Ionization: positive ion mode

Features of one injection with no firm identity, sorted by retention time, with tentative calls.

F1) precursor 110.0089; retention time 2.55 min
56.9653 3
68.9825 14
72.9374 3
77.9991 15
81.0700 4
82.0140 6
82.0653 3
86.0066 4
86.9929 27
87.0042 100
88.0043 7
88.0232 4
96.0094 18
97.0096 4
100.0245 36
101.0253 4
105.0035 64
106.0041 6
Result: Probably not a sample metabolite as such: magnesium adduct ion, MgC3H4NO2+.

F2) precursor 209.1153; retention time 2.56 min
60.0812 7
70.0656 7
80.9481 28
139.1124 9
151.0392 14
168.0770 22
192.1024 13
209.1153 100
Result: Low-mass fragments fit 168.0770 C7H10N3O2+, 139.1124 C9H15O+, 70.0656 C4H8N+, 60.0812 C3H10N+. Commonly read as 70.0656 (proline immonium), though other structures fit.

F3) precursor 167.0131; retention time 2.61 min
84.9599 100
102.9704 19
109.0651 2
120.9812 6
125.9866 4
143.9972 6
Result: Reads as inorganic or metal-containing ion.

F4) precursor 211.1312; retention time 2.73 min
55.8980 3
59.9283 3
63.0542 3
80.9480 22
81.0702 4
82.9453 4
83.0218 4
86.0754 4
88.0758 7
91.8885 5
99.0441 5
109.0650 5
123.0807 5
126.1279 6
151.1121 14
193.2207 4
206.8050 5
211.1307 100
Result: Tentative composition C10H20NaO3+. This ion alone may not settle the call.

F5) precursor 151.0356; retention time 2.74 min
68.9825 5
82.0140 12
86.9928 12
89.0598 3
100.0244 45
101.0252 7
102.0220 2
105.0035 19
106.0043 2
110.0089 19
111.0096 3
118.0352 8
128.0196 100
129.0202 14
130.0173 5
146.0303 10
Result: Probably not a sample metabolite as such: magnesium adduct ion, MgC5H7N2O2+.

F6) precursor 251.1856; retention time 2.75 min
57.0340 5 C3H5O+
59.0496 100 C3H7O+
62.0423 5
62.0687 4
91.8894 10
117.0912 19 C6H13O2+
151.1638 5
182.8267 5
Result: Tentatively Tetrapropylene glycol, CC(O)COC(C)COC(C)COC(C)CO (C12H26O5, [M+H]+). Likely class: Organooxygen compounds.
Ranked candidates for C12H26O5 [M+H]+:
  Tetrapropylene glycol, CC(O)COC(C)COC(C)COC(C)CO, p=0.51
  CC(O)COCC(C)OC(C)COCC(C)O, p=0.07
  1-[2-[2-(2-hydroxypropoxy)propoxy]propoxy]propan-2-ol, CC(O)COCC(C)OCC(C)OCC(C)O, p=0.06
  3-[3-[3-(3-hydroxypropoxy)propoxy]propoxy]propan-1-ol, OCCCOCCCOCCCOCCCO, p=0.04
  not listed, p=0.32

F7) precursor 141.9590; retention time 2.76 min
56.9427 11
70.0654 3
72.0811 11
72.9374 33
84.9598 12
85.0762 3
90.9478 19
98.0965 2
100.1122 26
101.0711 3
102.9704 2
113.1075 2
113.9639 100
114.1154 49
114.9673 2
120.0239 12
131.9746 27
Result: Reads as inorganic or metal-containing ion.

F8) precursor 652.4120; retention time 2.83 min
63.9654 4
65.0160 4
76.0661 4
87.0442 12 C4H7O2+
89.0598 100 C4H9O2+ from *CCOCCO
129.0226 4
131.0707 6 C6H11O3+
133.0863 54 C6H13O3+ from *CCOCCOCCO
134.0897 8
153.8829 4
161.8219 5
177.1125 18 C8H17O4+ from *CCOCCOCCOCCO
220.2716 5
260.8753 4
289.7750 5
379.2552 5
534.2745 5
573.9609 5
Result: [M+NH4]+ of C28H58O15, probably HO-PEG14-OH, OCCOCCOCCOCCOCCOCCOCCOCCOCCOCCOCCOCCOCCOCCO. A better scan would help confirm this.
Ranked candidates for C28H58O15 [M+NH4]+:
  HO-PEG14-OH, OCCOCCOCCOCCOCCOCCOCCOCCOCCOCCOCCOCCOCCOCCO, p=0.71
  not listed, p=0.29
